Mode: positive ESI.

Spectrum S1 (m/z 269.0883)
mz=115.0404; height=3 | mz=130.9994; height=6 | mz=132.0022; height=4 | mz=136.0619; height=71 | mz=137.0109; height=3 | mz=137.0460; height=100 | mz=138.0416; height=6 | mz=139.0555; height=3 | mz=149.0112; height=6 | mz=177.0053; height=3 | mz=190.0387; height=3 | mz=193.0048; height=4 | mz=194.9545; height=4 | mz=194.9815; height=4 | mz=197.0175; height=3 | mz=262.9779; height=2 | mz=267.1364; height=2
Likely Inosine, O=c1nc[nH]c2c1ncn2C1OC(CO)C(O)C1O (C10H12N4O5, [M+H]+). Likely class: Purine nucleosides. Confidence 0.87. tR 60 s.
Peaks:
137.0460 C5H5N4O+ (piece *n1cnc2c(=O)nc[nH]c21)
Candidates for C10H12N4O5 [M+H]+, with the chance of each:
Inosine, O=c1nc[nH]c2c1ncn2C1OC(CO)C(O)C1O (0.87)
not listed (0.13)

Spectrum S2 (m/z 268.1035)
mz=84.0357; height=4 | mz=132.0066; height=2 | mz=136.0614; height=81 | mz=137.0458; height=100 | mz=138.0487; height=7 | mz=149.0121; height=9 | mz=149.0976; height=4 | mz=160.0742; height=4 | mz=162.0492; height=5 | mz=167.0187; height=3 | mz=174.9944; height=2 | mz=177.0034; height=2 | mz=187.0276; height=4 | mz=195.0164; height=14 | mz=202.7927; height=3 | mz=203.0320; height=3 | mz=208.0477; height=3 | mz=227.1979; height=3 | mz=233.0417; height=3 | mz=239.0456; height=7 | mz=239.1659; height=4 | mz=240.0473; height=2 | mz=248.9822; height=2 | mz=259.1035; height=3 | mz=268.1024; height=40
Likely Adenosine, Nc1ncnc2c1ncn2C1OC(CO)C(O)C1O or a close isomer (C10H13N5O4, [M+H]+). Likely class: Purine nucleosides. Confidence 0.71. tR 58 s.
Peaks:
136.0614 C5H6N5+
137.0458 C5H5N4O+
268.1024 precursor
Candidates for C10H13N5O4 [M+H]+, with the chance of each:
Adenosine, Nc1ncnc2c1ncn2C1OC(CO)C(O)C1O (0.47)
not listed (0.53)

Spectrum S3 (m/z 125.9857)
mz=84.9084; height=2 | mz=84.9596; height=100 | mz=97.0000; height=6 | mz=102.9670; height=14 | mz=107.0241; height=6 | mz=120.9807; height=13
Reads as calcium adduct ion (CaC3H4NO2+). Confidence 0.89. tR 59 s.

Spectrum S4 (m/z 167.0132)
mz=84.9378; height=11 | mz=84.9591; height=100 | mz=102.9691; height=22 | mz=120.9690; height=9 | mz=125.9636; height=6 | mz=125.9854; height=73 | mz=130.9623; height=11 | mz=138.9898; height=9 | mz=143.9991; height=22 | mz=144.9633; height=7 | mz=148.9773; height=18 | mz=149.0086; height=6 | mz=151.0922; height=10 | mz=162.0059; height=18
Likely inorganic or metal-containing ion. Confidence 0.80. tR 42 s.

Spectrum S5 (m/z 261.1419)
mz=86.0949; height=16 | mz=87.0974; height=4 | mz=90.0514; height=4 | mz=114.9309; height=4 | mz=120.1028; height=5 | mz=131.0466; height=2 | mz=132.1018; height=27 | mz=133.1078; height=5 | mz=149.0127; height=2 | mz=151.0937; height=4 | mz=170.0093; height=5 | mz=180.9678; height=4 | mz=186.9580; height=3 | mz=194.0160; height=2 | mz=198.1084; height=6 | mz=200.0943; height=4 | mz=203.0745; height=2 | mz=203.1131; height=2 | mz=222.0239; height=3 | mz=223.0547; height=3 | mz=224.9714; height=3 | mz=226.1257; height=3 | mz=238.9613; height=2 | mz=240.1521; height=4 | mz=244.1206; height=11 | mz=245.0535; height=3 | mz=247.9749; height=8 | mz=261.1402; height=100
Fragments with one fitting formula: 120.1028 C5H14NO2+. tR 110 s.

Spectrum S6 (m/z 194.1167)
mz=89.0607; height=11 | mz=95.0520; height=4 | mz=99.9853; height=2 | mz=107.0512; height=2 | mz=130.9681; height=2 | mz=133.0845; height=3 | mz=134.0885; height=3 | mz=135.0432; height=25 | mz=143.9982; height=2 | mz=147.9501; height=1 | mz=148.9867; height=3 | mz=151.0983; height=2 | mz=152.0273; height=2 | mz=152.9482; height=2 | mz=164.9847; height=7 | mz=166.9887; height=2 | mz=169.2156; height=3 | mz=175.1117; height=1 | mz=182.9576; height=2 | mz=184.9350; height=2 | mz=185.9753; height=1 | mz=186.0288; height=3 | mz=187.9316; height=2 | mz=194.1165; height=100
Ion formula probably C11H16NO2+. Confidence 0.61. tR 96 s.
Peaks:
135.0432 C8H7O2+ loss of C3H9N
194.1165 precursor

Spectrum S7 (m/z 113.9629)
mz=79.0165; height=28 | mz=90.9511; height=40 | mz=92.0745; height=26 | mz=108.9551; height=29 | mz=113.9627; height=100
Reads as iron adduct ion (FeC2H4NO+). A better scan would help confirm this. Confidence 0.90. tR 103 s.

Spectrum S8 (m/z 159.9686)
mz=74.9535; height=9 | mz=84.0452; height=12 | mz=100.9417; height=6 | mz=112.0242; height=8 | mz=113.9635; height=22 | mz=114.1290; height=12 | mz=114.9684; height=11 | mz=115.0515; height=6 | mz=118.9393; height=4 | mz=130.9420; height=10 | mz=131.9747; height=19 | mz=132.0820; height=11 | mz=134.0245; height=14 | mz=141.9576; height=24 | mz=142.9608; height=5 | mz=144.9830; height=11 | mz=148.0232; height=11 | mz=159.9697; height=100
Ion formula probably C4H2NO4S+. A better scan would help confirm this. tR 42 s.

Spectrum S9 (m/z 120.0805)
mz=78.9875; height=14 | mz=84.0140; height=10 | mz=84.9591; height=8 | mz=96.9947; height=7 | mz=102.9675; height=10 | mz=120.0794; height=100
Ion formula probably C8H10N+. May be an in-source fragment. tR 82 s.

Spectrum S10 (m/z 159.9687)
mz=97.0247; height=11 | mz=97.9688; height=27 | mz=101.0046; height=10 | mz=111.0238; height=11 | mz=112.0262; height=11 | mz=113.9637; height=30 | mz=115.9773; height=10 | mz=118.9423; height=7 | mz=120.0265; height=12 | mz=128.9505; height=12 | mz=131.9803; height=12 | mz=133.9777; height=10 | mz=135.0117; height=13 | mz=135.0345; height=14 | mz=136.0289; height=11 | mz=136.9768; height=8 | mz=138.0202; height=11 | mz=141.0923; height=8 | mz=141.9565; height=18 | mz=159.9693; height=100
Ion formula probably C4H2NO4S+. A better scan would help confirm this. tR 87 s.

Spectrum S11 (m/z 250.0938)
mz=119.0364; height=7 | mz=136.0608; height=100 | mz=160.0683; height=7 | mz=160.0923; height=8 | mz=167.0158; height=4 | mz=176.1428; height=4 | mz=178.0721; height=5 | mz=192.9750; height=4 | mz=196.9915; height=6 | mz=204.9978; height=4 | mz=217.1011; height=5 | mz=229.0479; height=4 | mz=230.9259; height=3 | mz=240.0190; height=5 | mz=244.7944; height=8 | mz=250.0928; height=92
Ion C10H12N5O3+, likely [M+H]+ of C10H11N5O3; structure open. A better scan would help confirm this. Confidence 0.79. tR 98 s.
Peaks:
136.0608 C5H6N5+
178.0721 C7H8N5O+ loss of C3H4O2
250.0928 precursor
Candidates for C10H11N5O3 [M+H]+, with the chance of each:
Nc1ncnc2c1ncn2C1OC(CO)C=C1O (0.09)
Nc1ncnc2c1ncn2C1C=C(O)C(CO)O1 (in silico) (0.05)
Nc1ncnc2c1ncn2C1OC(CO)C2OC21 (0.03)
not listed (0.83)

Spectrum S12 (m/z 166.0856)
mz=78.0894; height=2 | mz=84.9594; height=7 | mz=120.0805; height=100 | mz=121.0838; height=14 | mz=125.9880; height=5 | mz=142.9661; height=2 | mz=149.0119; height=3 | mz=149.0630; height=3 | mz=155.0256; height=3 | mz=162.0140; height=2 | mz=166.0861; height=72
Ion formula probably C9H12NO2+. A better scan would help confirm this. Confidence 0.87. tR 78 s.
Peaks:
120.0805 C8H10N+ loss of CH2O2
166.0861 precursor
Candidates, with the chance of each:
Cinnamic acid, O=C(O)C=Cc1ccccc1 as [M+NH4]+ (0.24)
Phenylalanine, NC(Cc1ccccc1)C(=O)O as [M+H]+ (0.06)
not listed (0.70)

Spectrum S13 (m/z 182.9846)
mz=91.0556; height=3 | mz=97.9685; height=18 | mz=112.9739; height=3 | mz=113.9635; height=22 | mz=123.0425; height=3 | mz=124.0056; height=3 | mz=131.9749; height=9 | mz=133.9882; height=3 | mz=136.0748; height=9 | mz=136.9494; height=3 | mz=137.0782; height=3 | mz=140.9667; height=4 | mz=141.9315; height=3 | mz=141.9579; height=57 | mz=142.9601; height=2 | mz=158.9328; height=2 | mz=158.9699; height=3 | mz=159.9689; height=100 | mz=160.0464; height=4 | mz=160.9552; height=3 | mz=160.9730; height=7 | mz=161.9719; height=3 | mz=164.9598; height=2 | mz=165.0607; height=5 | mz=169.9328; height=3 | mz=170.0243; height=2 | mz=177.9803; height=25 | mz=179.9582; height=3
Likely inorganic or metal-containing ion. Confidence 0.80. tR 40 s.

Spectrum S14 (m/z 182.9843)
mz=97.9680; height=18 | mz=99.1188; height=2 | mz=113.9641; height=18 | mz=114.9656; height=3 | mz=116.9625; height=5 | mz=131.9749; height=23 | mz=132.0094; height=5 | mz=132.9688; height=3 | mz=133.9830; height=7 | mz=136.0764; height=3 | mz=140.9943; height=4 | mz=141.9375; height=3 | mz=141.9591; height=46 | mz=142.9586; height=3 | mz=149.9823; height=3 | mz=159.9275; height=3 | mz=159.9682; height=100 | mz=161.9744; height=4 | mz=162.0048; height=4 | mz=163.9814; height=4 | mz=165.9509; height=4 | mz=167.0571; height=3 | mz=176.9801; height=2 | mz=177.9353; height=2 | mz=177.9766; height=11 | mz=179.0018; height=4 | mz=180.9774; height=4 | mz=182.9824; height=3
Likely inorganic or metal-containing ion. Confidence 0.80. tR 76 s.

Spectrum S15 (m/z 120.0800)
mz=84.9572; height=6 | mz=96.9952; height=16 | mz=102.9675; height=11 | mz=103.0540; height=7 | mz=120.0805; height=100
Ion formula C8H10N+; adduct and structure open. A better scan would help confirm this. tR 61 s.

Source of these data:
Organism: Mus musculus
Instrument: Bruker impact HD (Q-TOF)
Preparation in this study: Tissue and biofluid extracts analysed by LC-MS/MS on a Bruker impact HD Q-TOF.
Time: embryonic day 17.5
Study: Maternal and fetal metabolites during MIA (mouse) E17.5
